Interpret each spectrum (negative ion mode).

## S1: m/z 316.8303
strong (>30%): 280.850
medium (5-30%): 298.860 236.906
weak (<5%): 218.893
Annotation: Reads as inorganic or metal-containing ion. Confidence 0.80. The spectrum may be mixed. It comes off at 415 s. Energy setting: 30.

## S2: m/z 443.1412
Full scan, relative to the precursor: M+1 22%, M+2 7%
strong (>30%): 383.122 [C14H23O12- (loss of C2H4O2)] 119.035 [C4H7O4-] 360.868 221.076 161.047 [C6H9O5-] 221.062 [C15H9O2-] 410.166 179.059 113.025 [C5H5O3-]
medium (5-30%): 89.025 [C3H5O3-] 59.015 [C2H3O2-] 61.988 336.863 78.961
Annotation: Ion formula probably C16H27O14-. Confidence 0.87. It comes off at 422 s. Energy setting: 30.

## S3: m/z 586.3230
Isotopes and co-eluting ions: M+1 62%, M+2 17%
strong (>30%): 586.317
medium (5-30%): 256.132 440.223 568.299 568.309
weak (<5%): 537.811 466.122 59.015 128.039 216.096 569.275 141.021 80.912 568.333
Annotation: Losses from the precursor: H2O to 568.309. Small ions: 59.015 C2H3O2-. Formula: undetermined. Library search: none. It comes off at 427 s. Energy setting: 30.

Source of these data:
Instrument: ABI Sciex 6600 TripleTOF
Method: HILIC, negative mode
Run type: pooled QC
Run details: sample source: holobiont; chromatography: HILIC; ACQUITY UPLC BEH Amide (100 x 2.1mm,1.7um); material: Holobiont
Data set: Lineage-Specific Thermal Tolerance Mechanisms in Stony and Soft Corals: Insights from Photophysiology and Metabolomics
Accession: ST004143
